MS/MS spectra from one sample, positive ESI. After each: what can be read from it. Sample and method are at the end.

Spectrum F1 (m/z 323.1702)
[83.0494, 7] [C5H7O+],
[111.0442, 22] [C6H7O2+],
[121.0650, 4],
[124.0759, 4],
[129.0546, 6] [C6H9O3+],
[133.1020, 4] [C10H13+],
[149.0601, 3],
[153.0544, 4] [C8H9O3+],
[155.0707, 45] [C8H11O3+],
[159.0799, 4],
[173.0812, 47] [C8H13O4+],
[199.0962, 7],
[199.1123, 4],
[213.0911, 4],
[217.1072, 100] [C10H17O5+],
[217.1276, 5],
[245.1165, 4],
[259.1330, 5],
[261.1327, 8] [C12H21O6+ (loss of C2H6O2)],
[277.1097, 4],
[278.1053, 4],
[278.1379, 7],
[287.0945, 3],
[287.1278, 6],
[291.1330, 11],
[305.1051, 8],
[305.1476, 9],
[306.1348, 12]
Identity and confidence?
Tentatively bis[2-(2-hydroxyethoxy)ethyl] hexanedioate, O=C(CCCCC(=O)OCCOCCO)OCCOCCO or a related isomer (C14H26O8, [M+H]+). Estimated probability 0.51. Retention 246 s.
Chance of each structure for C14H26O8 [M+H]+: bis[2-(2-hydroxyethoxy)ethyl] hexanedioate, O=C(CCCCC(=O)OCCOCCO)OCCOCCO (0.35) | something else (0.65)

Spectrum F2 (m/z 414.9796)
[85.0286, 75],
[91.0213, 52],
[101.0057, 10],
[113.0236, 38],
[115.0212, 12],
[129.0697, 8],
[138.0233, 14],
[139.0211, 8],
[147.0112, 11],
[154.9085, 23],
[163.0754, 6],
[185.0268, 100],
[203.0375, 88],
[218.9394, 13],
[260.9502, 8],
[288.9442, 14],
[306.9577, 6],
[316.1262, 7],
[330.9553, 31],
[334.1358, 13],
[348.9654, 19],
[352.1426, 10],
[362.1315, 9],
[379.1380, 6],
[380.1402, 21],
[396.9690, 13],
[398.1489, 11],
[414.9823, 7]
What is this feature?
Neutral losses: H2O to 396.9690. Small ions: 129.0697 C10H9+, 113.0236 C5H5O3+, 85.0286 C4H5O2+. Retention 255 s.

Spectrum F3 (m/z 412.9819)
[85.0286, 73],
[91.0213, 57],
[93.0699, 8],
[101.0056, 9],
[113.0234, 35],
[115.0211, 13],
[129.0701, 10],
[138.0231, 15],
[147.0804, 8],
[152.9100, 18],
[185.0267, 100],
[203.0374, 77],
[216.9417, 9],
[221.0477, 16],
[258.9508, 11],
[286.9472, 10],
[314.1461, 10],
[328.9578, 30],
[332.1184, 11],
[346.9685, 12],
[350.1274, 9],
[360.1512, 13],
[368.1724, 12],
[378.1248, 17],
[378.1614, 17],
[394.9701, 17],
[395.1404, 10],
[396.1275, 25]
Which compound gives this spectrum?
Reads as metal adduct ion. Estimated probability 0.55. Retention 255 s.

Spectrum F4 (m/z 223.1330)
[81.0702, 9] [C6H9+],
[85.0286, 2],
[95.0492, 7] [C6H7O+],
[97.0650, 25] [C6H9O+],
[107.0855, 5] [C8H11+],
[109.0284, 4] [C6H5O2+],
[109.0649, 60] [C7H9O+],
[115.0756, 5] [C6H11O2+],
[119.0856, 4] [C9H11+],
[121.1013, 10] [C9H13+],
[123.0804, 2],
[127.0752, 3],
[133.1011, 4] [C10H13+ (loss of C3H6O3)],
[135.0803, 3],
[135.1169, 26] [C10H15+ (loss of C3H4O3)],
[137.0961, 3],
[145.1015, 13] [C11H13+ (loss of C2H6O3)],
[147.1166, 2],
[149.0235, 79],
[159.1170, 22] [C12H15+ (loss of CH2O2 + H2O)],
[161.1327, 3] [C12H17+ (loss of CH2O3)],
[163.0751, 3],
[163.1119, 30] [C11H15O+ (loss of C2H4O2)],
[177.0548, 18],
[177.1275, 23] [C12H17O+ (loss of CH2O2)],
[187.1119, 13] [C13H15O+ (loss of 2 H2O)],
[205.1224, 38] [C13H17O2+ (loss of H2O)],
[223.1330, 100] [C13H19O3+ (precursor)]
Identity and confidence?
Ion formula C13H19O3+; adduct and structure open. Estimated probability 1.00. Retention 257 s.

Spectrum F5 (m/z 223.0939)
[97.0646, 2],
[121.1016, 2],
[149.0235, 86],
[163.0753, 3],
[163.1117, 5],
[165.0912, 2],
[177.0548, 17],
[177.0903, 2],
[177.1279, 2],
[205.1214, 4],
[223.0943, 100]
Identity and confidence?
Ion formula C10H16NaO4+; adduct and structure open. This ion alone may not settle the call. Much of the strong signal is not assigned to this ion. Retention 260 s.

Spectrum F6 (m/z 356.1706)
[173.0962, 10] [C12H13O+],
[189.1279, 11] [C13H17O+],
[201.0903, 14],
[208.1194, 32],
[215.1067, 14] [C14H15O2+],
[229.1230, 25] [C15H17O2+],
[231.1378, 18] [C15H19O2+],
[233.1173, 13] [C14H17O3+],
[247.0964, 12] [C14H15O4+],
[247.1323, 12] [C15H19O3+],
[250.1298, 100],
[257.1174, 23] [C16H17O3+ (loss of CH9NO4)],
[261.1120, 12] [C15H17O4+ (loss of C2H9NO3)],
[275.0914, 22] [C15H15O5+ (loss of C2H11NO2)],
[275.1279, 31] [C16H19O4+ (loss of CH7NO3)],
[279.1242, 13],
[285.1129, 14] [C17H17O4+ (loss of H9NO3)],
[293.1024, 19] [C15H17O6+ (loss of C2H9NO)],
[293.1383, 29] [C16H21O5+ (loss of CH5NO2)],
[303.0889, 10],
[303.1227, 35] [C17H19O5+ (loss of 2 H2O + NH3)],
[303.1589, 13],
[321.0969, 33],
[321.1335, 71] [C17H21O6+ (loss of H2O + NH3)],
[321.1702, 22],
[324.1676, 71],
[339.1075, 28],
[339.1441, 73] [C17H23O7+ (loss of NH3)]
Best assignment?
Likely formula C17H22O7 ([M+NH4]+, ion C17H26NO7+). Estimated probability 0.98. Retention 261 s.

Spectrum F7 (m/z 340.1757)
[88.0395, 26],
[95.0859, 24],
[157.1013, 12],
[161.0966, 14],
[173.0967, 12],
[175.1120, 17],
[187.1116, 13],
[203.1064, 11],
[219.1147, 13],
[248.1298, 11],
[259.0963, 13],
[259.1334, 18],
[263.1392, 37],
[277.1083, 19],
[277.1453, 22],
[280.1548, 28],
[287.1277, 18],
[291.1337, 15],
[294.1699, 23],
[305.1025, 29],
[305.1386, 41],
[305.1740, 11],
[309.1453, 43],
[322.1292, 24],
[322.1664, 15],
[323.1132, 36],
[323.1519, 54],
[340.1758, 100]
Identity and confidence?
Ion formula C17H26NO6+; adduct and structure open. Retention 262 s.

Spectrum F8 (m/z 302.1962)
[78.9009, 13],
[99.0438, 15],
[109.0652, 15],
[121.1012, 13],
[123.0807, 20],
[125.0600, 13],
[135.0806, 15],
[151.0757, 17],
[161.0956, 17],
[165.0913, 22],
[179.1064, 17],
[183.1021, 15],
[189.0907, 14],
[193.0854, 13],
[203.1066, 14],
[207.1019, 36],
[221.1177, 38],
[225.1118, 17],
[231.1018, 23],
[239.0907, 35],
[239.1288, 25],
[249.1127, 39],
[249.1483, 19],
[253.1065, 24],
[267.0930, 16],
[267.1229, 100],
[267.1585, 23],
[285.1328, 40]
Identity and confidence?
Likely formula C15H24O5 ([M+NH4]+, ion C15H28NO5+). Retention 269 s.

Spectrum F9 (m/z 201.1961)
[95.0855, 3],
[97.0649, 2],
[123.0807, 2],
[128.1433, 16] [C8H18N+ (loss of C3H7NO)],
[131.9744, 2],
[142.1592, 100] [C9H20N+ (loss of C2H5NO)],
[155.1067, 3],
[183.1015, 3],
[201.1962, 45] [C11H25N2O+ (precursor)]
Annotation?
Likely formula C11H24N2O ([M+H]+, ion C11H25N2O+). Estimated probability 0.77. Retention 272 s.
Chance of each structure for C11H24N2O [M+H]+: 3-(heptylamino)butanamide, CCCCCCCNC(C)CC(N)=O (0.09) | 3-(octylamino)propanamide, CCCCCCCCNCCC(N)=O (in silico) (0.03) | something else (0.88)

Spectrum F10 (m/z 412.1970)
[178.0866, 16] [C10H12NO2+],
[215.1067, 24] [C14H15O2+],
[241.1225, 14],
[243.1016, 19],
[243.1371, 21],
[257.1176, 17],
[271.1336, 22] [C17H19O3+],
[285.1120, 25] [C17H17O4+],
[285.1489, 26] [C18H21O3+],
[289.1076, 15],
[299.1278, 21] [C18H19O4+],
[303.1234, 20] [C17H19O5+],
[303.1589, 20] [C18H23O4+],
[313.1068, 21] [C18H17O5+ (loss of C2H13NO3)],
[313.1435, 54] [C19H21O4+ (loss of CH9NO4)],
[317.1393, 22] [C18H21O5+ (loss of C2H9NO3)],
[331.1176, 36] [C18H19O6+ (loss of C2H11NO2)],
[331.1549, 55] [C19H23O5+ (loss of CH7NO3)],
[341.1380, 16] [C20H21O5+ (loss of H9NO3)],
[349.1291, 45] [C18H21O7+ (loss of C2H9NO)],
[349.1642, 38] [C19H25O6+ (loss of CH5NO2)],
[359.1118, 28],
[359.1493, 67] [C20H23O6+ (loss of 2 H2O + NH3)],
[377.1223, 73],
[377.1611, 100],
[395.1333, 49],
[395.1783, 75],
[412.1998, 41] [C20H30NO8+ (precursor)]
Identity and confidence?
Likely formula C20H26O8 ([M+NH4]+, ion C20H30NO8+). Estimated probability 0.95. Retention 287 s.

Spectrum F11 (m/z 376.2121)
[81.0701, 1] [C6H9+],
[93.0697, 2] [C7H9+],
[97.0648, 1] [C6H9O+],
[107.0859, 4] [C8H11+],
[109.0650, 2] [C7H9O+],
[123.0811, 1] [C8H11O+],
[141.0549, 1] [C7H9O3+],
[153.0905, 2] [C9H13O2+],
[167.0709, 1] [C9H11O3+],
[206.0674, 1],
[206.1178, 15] [C12H16NO2+],
[234.1485, 3] [C14H20NO2+],
[249.1133, 1] [C14H17O4+],
[253.1062, 2],
[281.1027, 2],
[281.1352, 1],
[295.1183, 3],
[299.1121, 1],
[305.1017, 1],
[305.1379, 1] [C17H21O5+ (loss of C4H9N)],
[309.0936, 1],
[313.1281, 2],
[323.1116, 2],
[332.2217, 4] [C20H30NO3+ (loss of CO2)],
[341.1230, 3],
[341.1601, 1],
[358.2027, 7] [C21H28NO4+ (loss of H2O)],
[376.2112, 100] [C21H30NO5+ (precursor)]
Annotation?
Likely formula C21H29NO5 ([M+H]+, ion C21H30NO5+). Estimated probability 0.73. Retention 288 s.

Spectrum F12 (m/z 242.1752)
[78.8907, 5],
[83.0491, 4] [C5H7O+],
[107.0856, 10] [C8H11+],
[115.9100, 4],
[133.1013, 7] [C10H13+],
[135.1167, 22] [C10H15+],
[137.0962, 6] [C9H13O+],
[151.1103, 4],
[161.0959, 8] [C11H13O+ (loss of C2H11NO2)],
[167.1068, 63] [C10H15O2+ (loss of C3H9NO)],
[179.1072, 33] [C11H15O2+ (loss of C2H9NO)],
[184.9467, 4],
[189.0910, 6],
[192.0058, 5],
[197.1170, 100] [C11H17O3+ (loss of C2H7N)],
[207.1016, 17],
[210.1118, 5],
[225.1132, 19],
[225.1488, 20] [C13H21O3+ (loss of NH3)],
[238.2527, 4],
[242.1726, 25] [C13H24NO3+ (precursor)]
Identity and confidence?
Likely formula C13H20O3 ([M+NH4]+, ion C13H24NO3+). Estimated probability 0.71. Retention 293 s.

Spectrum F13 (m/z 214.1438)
[107.0855, 4] [C8H11+],
[133.1013, 5] [C10H13+ (loss of CH7NO3)],
[135.1169, 15] [C10H15+ (loss of CH5NO3)],
[161.0964, 6] [C11H13O+ (loss of 2 H2O + NH3)],
[179.1068, 26] [C11H15O2+ (loss of H2O + NH3)],
[197.1174, 100] [C11H17O3+ (loss of NH3)],
[214.1438, 3] [C11H20NO3+ (precursor)]
Best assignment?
[M+NH4]+ of C11H16O3, probably Loliolide, CC1(C)CC(O)CC2(C)OC(=O)C=C12. Estimated probability 0.77. Retention 294 s.
Chance of each structure for C11H16O3 [M+NH4]+: Loliolide, CC1(C)CC(O)CC2(C)OC(=O)C=C12 (0.77) | 8-hydroxy-5,5-dimethyl-4-oxatricyclo[5.2.1.02,6]decan-3-one, CC1(C)OC(=O)C2C3CC(O)C(C3)C21 (0.07) | something else (0.16)

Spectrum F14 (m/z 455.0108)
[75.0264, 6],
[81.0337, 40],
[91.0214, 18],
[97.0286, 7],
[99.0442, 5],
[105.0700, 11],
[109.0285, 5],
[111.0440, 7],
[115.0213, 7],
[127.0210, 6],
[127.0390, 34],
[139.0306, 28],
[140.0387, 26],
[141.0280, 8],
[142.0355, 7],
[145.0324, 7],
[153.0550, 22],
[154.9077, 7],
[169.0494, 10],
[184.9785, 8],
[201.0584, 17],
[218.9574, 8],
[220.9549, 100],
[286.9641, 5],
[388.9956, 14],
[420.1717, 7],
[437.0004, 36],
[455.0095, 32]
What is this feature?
Neutral losses: H2O to 437.0004. Small ions: 153.0550 C8H9O3+, 127.0390 C6H7O3+, 111.0440 C6H7O2+, 109.0285 C6H5O2+, 105.0700 C8H9+, 97.0286 C5H5O2+, 81.0337 C5H5O+. Retention 305 s.

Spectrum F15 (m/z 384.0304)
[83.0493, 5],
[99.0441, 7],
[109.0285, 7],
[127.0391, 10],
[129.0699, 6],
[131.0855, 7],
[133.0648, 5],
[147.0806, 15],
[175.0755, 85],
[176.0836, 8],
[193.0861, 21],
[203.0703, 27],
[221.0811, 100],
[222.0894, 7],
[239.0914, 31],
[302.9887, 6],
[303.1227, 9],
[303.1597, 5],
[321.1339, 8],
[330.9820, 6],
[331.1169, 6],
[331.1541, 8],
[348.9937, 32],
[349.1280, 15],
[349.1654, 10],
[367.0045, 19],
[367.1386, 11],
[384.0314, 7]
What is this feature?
Tentative formulas, best first: C16H15ClNO6S+ (77% of fragment height). Neutral losses: NH3 to 367.0045, H2O + NH3 to 348.9937. Small ions: 131.0855 C10H11+, 129.0699 C10H9+, 127.0391 C6H7O3+, 109.0285 C6H5O2+, 99.0441 C5H7O2+, 83.0493 C5H7O+. Retention 305 s.

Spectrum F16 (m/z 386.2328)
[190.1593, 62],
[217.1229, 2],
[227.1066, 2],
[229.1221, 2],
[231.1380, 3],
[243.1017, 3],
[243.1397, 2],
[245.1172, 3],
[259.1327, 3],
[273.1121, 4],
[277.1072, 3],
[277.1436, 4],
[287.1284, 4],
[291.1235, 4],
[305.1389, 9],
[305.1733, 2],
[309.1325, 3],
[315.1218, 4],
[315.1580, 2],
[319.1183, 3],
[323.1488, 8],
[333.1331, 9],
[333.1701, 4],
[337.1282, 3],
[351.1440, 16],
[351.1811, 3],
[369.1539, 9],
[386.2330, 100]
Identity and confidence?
Tentative formulas, best first: C23H32NO4+ (39% of fragment height). Retention 331 s.

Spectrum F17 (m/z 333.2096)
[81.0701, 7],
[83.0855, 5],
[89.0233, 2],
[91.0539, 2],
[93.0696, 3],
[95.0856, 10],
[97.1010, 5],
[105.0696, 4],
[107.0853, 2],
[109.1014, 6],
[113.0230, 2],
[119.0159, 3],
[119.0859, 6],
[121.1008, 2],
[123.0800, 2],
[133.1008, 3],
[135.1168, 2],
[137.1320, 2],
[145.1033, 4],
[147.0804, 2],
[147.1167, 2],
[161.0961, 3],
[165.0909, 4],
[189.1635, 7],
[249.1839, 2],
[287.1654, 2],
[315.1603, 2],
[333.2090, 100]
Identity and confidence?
Tentative formulas, best first: C17H33O4S+ (88% of fragment height); C20H30ClN2+ (71% of fragment height). Top candidate: [M+H]+ of C17H32O4S. Assuming C17H33O4S+: fragments: 189.1635 C14H21+, 165.0909 C10H13O2+, 161.0961 C11H13O+, 147.1167 C11H15+, 147.0804 C10H11O+, 137.1320 C10H17+, 135.1168 C10H15+, 133.1008 C10H13+, 123.0800 C8H11O+, 121.1008 C9H13+, 119.0859 C9H11+, 119.0159 C4H7O2S+, 113.0230 C5H5O3+, 109.1014 C8H13+, 107.0853 C8H11+, 105.0696 C8H9+, 97.1010 C7H13+, 95.0856 C7H11+, 93.0696 C7H9+, 91.0539 C7H7+, 89.0233 C3H5O3+, 83.0855 C6H11+, 81.0701 C6H9+. Retention 331 s.

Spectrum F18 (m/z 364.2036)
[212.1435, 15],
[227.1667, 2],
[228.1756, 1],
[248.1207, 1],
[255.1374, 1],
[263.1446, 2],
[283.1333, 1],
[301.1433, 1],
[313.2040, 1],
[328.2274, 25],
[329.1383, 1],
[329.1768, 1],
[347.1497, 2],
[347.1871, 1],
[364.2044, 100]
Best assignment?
Tentative formulas, best first: C21H31ClNO2+ (70% of fragment height). Neutral losses: HCl to 328.2274. Retention 351 s.

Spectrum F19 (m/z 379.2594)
[82.1085, 1],
[95.0492, 2] [C6H7O+],
[98.0966, 2] [C6H12N+],
[127.8364, 1],
[141.0892, 1],
[203.1071, 2] [C13H15O2+],
[213.0914, 2],
[217.1230, 2] [C14H17O2+],
[259.1334, 2],
[269.1538, 3] [C18H21O2+],
[271.1716, 2],
[297.1452, 2],
[315.1616, 3],
[333.1711, 2],
[344.1573, 3],
[361.1653, 5],
[361.2487, 24] [C21H33N2O3+ (loss of H2O)],
[362.1622, 3],
[379.2593, 100] [C21H35N2O4+ (precursor)]
Best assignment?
Best ion formula, uncertain: C21H35N2O4+. Estimated probability 0.81. Retention 355 s.

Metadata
Source given for the study: Ocean Environmental Samples
Instrument: Q Exactive
Sample metadata: method: Q Exactive LC-MS
Study: 220420 PlumesBlooms EnvMetabOrbi
